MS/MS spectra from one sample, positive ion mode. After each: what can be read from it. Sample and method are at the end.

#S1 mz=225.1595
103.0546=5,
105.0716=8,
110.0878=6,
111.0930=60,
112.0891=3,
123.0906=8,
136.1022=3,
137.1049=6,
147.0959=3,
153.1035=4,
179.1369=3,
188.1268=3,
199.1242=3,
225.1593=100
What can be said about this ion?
Tentative composition C12H21N2O2+. Confidence 0.60. It comes off at 2.9 min.
Peak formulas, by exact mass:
- 103.0546 C8H7+ (loss of C4H14N2O2)
- 105.0716 C8H9+ (loss of C4H12N2O2)
- 111.0930 C6H11N2+ (loss of C6H10O2)
- 123.0906 C7H11N2+ (loss of C5H10O2)
- 153.1035 C8H13N2O+ (loss of C4H8O)
- 225.1593 C12H21N2O2+ precursor

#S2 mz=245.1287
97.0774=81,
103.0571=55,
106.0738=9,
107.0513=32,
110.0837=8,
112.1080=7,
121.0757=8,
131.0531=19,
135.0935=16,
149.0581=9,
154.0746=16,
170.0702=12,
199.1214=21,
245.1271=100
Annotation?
Ion C14H17N2O2+, likely [M+H]+ of C14H16N2O2; structure open. It comes off at 2.8 min.

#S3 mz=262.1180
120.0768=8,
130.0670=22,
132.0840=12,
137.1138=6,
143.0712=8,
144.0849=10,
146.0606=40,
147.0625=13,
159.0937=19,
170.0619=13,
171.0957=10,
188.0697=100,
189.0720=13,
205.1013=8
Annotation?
Tentatively Glycyl-tryptophan, NCC(=O)NC(Cc1c[nH]c2ccccc12)C(=O)O or a related isomer (C13H15N3O3, [M+H]+). This scan alone may not settle the call. Confidence 0.66. It comes off at 1.6 min.
Peak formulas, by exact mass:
- 120.0768 C3H10N3O2+ (loss of C10H6O)
- 143.0712 C7H11O3+ (loss of C6H5N3)
- 146.0606 C9H8NO+ (loss of C4H8N2O2)
- 170.0619 C11H8NO+ (loss of C2H8N2O2)
- 188.0697 C11H10NO2+ (loss of C2H6N2O)
Possible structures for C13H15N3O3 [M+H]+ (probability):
- Glycyl-tryptophan, NCC(=O)NC(Cc1c[nH]c2ccccc12)C(=O)O (0.66)
- 3-(1H-indol-3-yl)-2-(methylcarbamoylamino)propanoic acid, CNC(=O)NC(Cc1c[nH]c2ccccc12)C(=O)O (0.04)
- not listed (0.30)

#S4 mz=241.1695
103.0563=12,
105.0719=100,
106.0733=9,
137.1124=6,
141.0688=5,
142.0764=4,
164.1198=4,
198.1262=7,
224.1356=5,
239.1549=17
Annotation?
Tentative composition C16H21N2+. This scan alone may not settle the call. Some main peaks are unassigned, so the spectrum may be mixed. It comes off at 2.8 min.

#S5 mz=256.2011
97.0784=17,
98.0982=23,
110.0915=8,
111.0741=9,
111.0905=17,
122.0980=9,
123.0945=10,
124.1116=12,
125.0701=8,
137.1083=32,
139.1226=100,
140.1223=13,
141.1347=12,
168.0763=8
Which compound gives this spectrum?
Fragments with one fitting formula: 137.1083 C8H13N2+. It comes off at 2.3 min.

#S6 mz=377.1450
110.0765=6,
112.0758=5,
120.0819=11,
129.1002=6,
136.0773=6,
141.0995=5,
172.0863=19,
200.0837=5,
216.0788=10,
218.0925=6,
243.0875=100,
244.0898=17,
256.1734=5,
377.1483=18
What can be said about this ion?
[M+H]+ of C17H20N4O6; best candidate, uncertain: Riboflavin, Cc1cc2nc3c(=O)[nH]c(=O)nc-3n(CC(O)C(O)C(O)CO)c2cc1C. Confidence 0.59. It comes off at 2.7 min.
Peak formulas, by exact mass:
- 112.0758 C6H10NO+
- 120.0819 C8H10N+
- 136.0773 C8H10NO+
- 172.0863 C10H10N3+
- 218.0925 C11H12N3O2+ (loss of C6H9NO4)
- 377.1483 C17H21N4O6+ precursor
Possible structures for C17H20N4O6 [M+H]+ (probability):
- Riboflavin, Cc1cc2nc3c(=O)[nH]c(=O)nc-3n(CC(O)C(O)C(O)CO)c2cc1C (0.59)
- Cc1cc2nc(-c3nnco3)c(=O)n(CC(O)C(O)C(O)CO)c2cc1C (0.12)
- Cc1cc2nc3[nH]c(=O)n(CC(O)C(O)C(O)CO)c(=O)c3nc2cc1C (0.07)
- Cc1cccc2c1nc1c(=O)n(C)c(=O)nc-1n2CC(O)C(O)C(O)CO (0.05)
- not listed (0.17)

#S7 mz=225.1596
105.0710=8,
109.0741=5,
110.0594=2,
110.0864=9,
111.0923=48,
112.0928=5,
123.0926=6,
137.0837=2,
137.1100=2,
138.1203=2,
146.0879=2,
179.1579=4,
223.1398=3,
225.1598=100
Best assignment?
Tentative composition C12H21N2O2+. This scan alone may not settle the call. Confidence 0.86. It comes off at 2.8 min.
Peak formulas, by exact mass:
- 105.0710 C8H9+ (loss of C4H12N2O2)
- 110.0594 C6H8NO+ (loss of C6H13NO)
- 111.0923 C6H11N2+ (loss of C6H10O2)
- 123.0926 C7H11N2+ (loss of C5H10O2)
- 225.1598 C12H21N2O2+ precursor

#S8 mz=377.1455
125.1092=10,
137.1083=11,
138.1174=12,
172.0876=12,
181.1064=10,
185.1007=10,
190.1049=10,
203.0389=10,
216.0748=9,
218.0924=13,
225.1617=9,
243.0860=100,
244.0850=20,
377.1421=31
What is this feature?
[M+H]+ of C17H20N4O6; best candidate, uncertain: Riboflavin, Cc1cc2nc3c(=O)[nH]c(=O)nc-3n(CC(O)C(O)C(O)CO)c2cc1C. Confidence 0.57. It comes off at 2.6 min.
Peak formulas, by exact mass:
- 137.1083 C8H13N2+
- 172.0876 C10H10N3+
- 218.0924 C11H12N3O2+ (loss of C6H9NO4)
- 243.0860 C11H15O6+ (loss of C6H6N4)
Possible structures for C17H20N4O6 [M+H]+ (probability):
- Riboflavin, Cc1cc2nc3c(=O)[nH]c(=O)nc-3n(CC(O)C(O)C(O)CO)c2cc1C (0.57)
- Cc1ccc2c(nc3c(=O)[nH]c(=O)nc-3n2CC(O)C(O)C(O)CO)c1C (0.05)
- not listed (0.38)

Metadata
Organism: Bacillus subtilis
Acquired on: maXis
Study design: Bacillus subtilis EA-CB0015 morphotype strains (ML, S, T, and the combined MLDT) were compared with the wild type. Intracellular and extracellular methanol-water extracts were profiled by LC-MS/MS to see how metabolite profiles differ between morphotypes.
This injection: genotype: morphotype S; strain: EA-CB0015
Project: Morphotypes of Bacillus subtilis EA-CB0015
